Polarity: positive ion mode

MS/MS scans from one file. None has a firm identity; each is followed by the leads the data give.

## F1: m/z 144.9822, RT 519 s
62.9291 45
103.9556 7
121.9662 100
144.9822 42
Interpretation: Reads as inorganic or metal-containing ion. Estimated probability 0.80.

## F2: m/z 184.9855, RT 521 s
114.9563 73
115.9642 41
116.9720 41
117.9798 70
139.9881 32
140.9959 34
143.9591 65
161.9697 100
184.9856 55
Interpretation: Reads as inorganic or metal-containing ion. A better scan would help confirm this. Estimated probability 0.78.

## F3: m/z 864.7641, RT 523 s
547.4718 30 C35H63O4+
575.5031 100 C37H67O4+
829.7277 16 C53H97O6+ loss of H2O + NH3
Interpretation: C53H102NO7+; most likely C53H98O7 as [M+NH4]+. No structure assigned. Estimated probability 1.00.

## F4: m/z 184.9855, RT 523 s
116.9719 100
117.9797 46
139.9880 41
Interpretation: Reads as inorganic or metal-containing ion. A better scan would help confirm this. Estimated probability 0.78.

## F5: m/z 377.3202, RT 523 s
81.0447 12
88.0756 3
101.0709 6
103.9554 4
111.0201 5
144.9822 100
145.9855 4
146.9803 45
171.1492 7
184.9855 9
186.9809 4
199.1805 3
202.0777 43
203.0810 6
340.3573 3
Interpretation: The ion is C28H41+. A better scan would help confirm this. Some main peaks are unassigned, so the spectrum may be mixed.

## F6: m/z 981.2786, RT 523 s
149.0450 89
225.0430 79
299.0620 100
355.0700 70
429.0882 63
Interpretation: Reads as siloxane background ion. A better scan would help confirm this. Estimated probability 0.93.

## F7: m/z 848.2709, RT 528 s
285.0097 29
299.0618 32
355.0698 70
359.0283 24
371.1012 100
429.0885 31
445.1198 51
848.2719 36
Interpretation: Reads as siloxane background ion. Estimated probability 0.95.

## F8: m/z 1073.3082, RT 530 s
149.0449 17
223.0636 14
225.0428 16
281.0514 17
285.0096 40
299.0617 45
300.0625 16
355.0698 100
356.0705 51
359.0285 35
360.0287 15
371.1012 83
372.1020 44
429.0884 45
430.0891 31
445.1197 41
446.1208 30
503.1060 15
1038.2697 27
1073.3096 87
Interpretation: Precursor loses H2O + NH3 to 1038.2697. Fragments with one fitting formula: 149.0449 C5H9O5+. No confident formula. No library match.
